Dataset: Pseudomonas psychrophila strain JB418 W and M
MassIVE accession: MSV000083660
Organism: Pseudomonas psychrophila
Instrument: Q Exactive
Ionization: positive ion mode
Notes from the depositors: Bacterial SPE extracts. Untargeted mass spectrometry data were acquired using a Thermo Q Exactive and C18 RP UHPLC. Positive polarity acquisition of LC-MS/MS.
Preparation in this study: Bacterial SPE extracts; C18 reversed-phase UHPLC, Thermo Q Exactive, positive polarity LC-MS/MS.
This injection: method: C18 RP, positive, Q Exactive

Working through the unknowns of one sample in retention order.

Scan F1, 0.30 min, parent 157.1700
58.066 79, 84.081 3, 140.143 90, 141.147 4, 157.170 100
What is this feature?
Tentatively 4-Amino-2,2,6,6-tetramethylpyridine, CC1(C)CC(N)CC(C)(C)N1 (C9H20N2, [M+H]+). Confidence 0.52.
Candidates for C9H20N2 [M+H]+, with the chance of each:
  4-Amino-2,2,6,6-tetramethylpyridine, CC1(C)CC(N)CC(C)(C)N1 52%
  something else 48%
Annotated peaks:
  157.170 = C9H21N2+ (precursor)
  140.143 = C9H18N+ (NH3 lost)
  58.066 = C3H8N+ (C6H13N lost)

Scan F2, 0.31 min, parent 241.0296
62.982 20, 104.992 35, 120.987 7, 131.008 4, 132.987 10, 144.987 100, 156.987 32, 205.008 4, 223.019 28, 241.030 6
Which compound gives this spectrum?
Mass differences fit H2O to 223.019. Formula candidates: C7H14O5PS+ 0.08. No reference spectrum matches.

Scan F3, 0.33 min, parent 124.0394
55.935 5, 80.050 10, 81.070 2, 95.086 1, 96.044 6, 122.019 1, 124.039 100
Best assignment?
[M+H]+ of C6H5NO2, probably nicotinic acid, O=C(O)c1cccnc1. Class: Pyridines and derivatives. Confidence 0.74.
Candidates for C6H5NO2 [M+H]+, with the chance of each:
  nicotinic acid, O=C(O)c1cccnc1 74%
  Isonicotinic acid, O=C(O)c1ccncc1 9%
  1,4-dihydrofuro[3,4-b]pyrrol-6-one, O=C1OCc2cc[nH]c21 5%
  something else 12%
Annotated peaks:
  124.039 = C6H6NO2+ (precursor)
  96.044 = C5H6NO+ (CO lost)
  80.050 = C5H6N+ (CO2 lost)

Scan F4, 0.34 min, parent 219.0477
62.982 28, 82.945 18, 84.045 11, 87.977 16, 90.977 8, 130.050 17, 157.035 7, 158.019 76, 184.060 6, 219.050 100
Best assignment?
No formula scored well. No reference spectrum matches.

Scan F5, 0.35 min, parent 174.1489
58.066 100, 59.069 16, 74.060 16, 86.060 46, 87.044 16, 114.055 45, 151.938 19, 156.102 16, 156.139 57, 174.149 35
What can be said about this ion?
C9H20NO2+; most likely C9H19NO2 as [M+H]+. No structure assigned. Confidence 0.77.
Annotated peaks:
  174.149 = C9H20NO2+ (precursor)
  156.139 = C9H18NO+ (H2O lost)
  87.044 = C4H7O2+ (C5H13N lost)
  86.060 = C4H8NO+ (C5H12O lost)
  74.060 = C3H8NO+
  58.066 = C3H8N+

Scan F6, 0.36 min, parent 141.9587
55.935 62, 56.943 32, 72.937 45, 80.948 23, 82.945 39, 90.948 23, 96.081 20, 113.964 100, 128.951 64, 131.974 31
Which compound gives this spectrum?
Likely inorganic or metal-containing ion. Confidence 0.65.

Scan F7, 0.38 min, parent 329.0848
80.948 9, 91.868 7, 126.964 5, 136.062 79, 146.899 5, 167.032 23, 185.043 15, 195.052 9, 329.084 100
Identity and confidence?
Mass differences fit C6H10O5 to 167.032. No formula scored well. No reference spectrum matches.

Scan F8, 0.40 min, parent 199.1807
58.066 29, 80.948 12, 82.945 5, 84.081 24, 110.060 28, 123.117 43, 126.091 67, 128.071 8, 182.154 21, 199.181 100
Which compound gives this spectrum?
[M+H]+ of C11H22N2O, probably N-(2,2,6,6-tetramethylpiperidin-4-yl)acetamide, CC(=O)NC1CC(C)(C)NC(C)(C)C1. Class: Piperidines. Confidence 0.73.
Candidates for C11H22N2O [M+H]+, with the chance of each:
  N-(2,2,6,6-tetramethylpiperidin-4-yl)acetamide, CC(=O)NC1CC(C)(C)NC(C)(C)C1 73%
  something else 27%
Annotated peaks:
  199.181 = C11H23N2O+ (precursor)
  182.154 = C11H20NO+ (NH3 lost)
  126.091 = C7H12NO+ (C4H11N lost)
  123.117 = C9H15+ (C2H8N2O lost)
  84.081 = C5H10N+ tetrahydropyridinium (piperidine type)
  58.066 = C3H8N+

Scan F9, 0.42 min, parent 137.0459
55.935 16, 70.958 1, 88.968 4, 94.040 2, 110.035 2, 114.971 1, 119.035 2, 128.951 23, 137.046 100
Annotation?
C5H5N4O+; most likely C5H4N4O as [M+H]+. No structure assigned.

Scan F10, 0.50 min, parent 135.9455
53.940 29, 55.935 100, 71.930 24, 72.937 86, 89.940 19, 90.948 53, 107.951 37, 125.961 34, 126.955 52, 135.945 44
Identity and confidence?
Likely inorganic or metal-containing ion. Confidence 0.80.

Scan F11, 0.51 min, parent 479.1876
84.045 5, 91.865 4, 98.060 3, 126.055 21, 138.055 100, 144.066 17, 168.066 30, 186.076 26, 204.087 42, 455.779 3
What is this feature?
Likely (NAG)(NAM)-None, CC(=O)NC1C(OC2C(CO)OC(O)C(NC(C)=O)C2OC(C)C(=O)O)OC(CO)C(O)C1O or a close isomer (C19H32N2O13, [M+H-H2O]+). Confidence 0.82.
Candidates, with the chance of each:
  (NAG)(NAM)-None, CC(=O)NC1C(OC2C(CO)OC(O)C(NC(C)=O)C2OC(C)C(=O)O)OC(CO)C(O)C1O as [M+H-H2O]+ 48%
  (NAG)(anNAM)-None, CC(=O)NC1C(OC2C3COC(O3)C(NC(C)=O)C2OC(C)C(=O)O)OC(CO)C(O)C1O as [M+H]+ 7%
  beta-MurNAc-(1->4)-GlcpNAc, CC(=O)NC1C(O)OC(CO)C(OC2OC(CO)C(O)C(OC(C)C(=O)O)C2NC(C)=O)C1O as [M+H-H2O]+ 7%
  CC(=O)NC1C(OC(=O)C(C)OC2C(O)C(CO)OC(O)C2NC(C)=O)OC(CO)C(O)C1O as [M+H-H2O]+ 3%
  something else 35%
Annotated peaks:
  204.087 = C8H14NO5+
  186.076 = C8H12NO4+
  168.066 = C8H10NO3+
  144.066 = C6H10NO3+
  138.055 = C7H8NO2+
  126.055 = C6H8NO2+
  84.045 = C4H6NO+

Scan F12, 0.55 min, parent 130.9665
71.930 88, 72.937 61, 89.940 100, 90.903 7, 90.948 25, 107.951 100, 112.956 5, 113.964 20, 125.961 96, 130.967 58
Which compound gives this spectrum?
Likely inorganic or metal-containing ion. Confidence 0.80.

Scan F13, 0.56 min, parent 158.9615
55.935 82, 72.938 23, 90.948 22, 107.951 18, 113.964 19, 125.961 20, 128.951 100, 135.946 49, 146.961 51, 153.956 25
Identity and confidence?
Likely inorganic or metal-containing ion. Confidence 0.80.

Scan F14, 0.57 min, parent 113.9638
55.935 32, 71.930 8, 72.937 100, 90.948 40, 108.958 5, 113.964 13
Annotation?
Likely inorganic or metal-containing ion. Confidence 0.80.

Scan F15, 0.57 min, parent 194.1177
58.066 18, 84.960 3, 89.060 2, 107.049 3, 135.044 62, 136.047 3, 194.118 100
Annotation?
Tentatively (4-carboxyphenyl)methyl-trimethylazanium, C[N+](C)(C)Cc1ccc(C(=O)O)cc1 (C11H16NO2, [M]+). Confidence 0.57.
Candidates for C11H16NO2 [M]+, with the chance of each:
  (4-carboxyphenyl)methyl-trimethylazanium, C[N+](C)(C)Cc1ccc(C(=O)O)cc1 57%
  (3-carboxyphenyl)methyl-trimethylazanium, C[N+](C)(C)Cc1cccc(C(=O)O)c1 6%
  something else 37%
Annotated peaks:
  194.118 = C11H16NO2+ (precursor)
  135.044 = C8H7O2+ (C3H9N lost)
  107.049 = C7H7O+ (C4H9NO lost)
  58.066 = C3H8N+
